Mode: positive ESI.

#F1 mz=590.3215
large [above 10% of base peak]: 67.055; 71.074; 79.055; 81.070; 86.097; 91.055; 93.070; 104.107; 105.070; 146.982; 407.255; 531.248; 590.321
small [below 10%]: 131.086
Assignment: A weak lead: LPC 22:6, C30H50NO7P, [M+Na]+. (p = 0.60). Eluted at 381 s.
Fragment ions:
  m/z 590.321 C30H50NNaO7P+ (precursor)
  m/z 531.248 C27H41NaO7P+ loss of C3H9N
  m/z 146.982 C2H5NaO4P+
  m/z 131.086 C10H11+
  m/z 105.070 C8H9+
  m/z 104.107 C5H14NO+
  m/z 93.070 C7H9+
  m/z 91.055 C7H7+
  m/z 86.097 C5H12N+
  m/z 81.070 C6H9+
  m/z 79.055 C6H7+
  m/z 67.055 C5H7+

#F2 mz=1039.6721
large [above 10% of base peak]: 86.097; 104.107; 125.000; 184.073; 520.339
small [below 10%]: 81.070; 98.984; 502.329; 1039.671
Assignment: Tentative composition C52H101N2O14P2+. (p = 0.80). Eluted at 382 s.
Fragment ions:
  m/z 1039.671 C52H101N2O14P2+ (precursor)
  m/z 184.073 C5H15NO4P+
  m/z 125.000 C2H6O4P+
  m/z 104.107 C5H14NO+
  m/z 98.984 H4O4P+
  m/z 86.097 C5H12N+

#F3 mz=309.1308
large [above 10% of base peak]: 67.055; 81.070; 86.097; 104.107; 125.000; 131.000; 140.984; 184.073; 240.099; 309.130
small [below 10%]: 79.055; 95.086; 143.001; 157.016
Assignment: Fragments with one fitting formula: 104.107 C5H14NO+, 95.086 C7H11+, 86.097 C5H12N+, 81.070 C6H9+, 79.055 C6H7+, 67.055 C5H7+. Eluted at 381 s.

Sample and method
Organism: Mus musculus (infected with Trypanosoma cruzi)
Mass spectrometer: Q Exactive
Preparation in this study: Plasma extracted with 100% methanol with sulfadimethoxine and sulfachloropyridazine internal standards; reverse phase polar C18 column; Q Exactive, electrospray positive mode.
This injection: material: blood plasma; health: acute Chagas disease; extract: methanol (100%); treatment: vehicle; method: polar C18, positive mode, Q Exactive; latitude and longitude as deposited: 35.19 N, 97.44 W
Title: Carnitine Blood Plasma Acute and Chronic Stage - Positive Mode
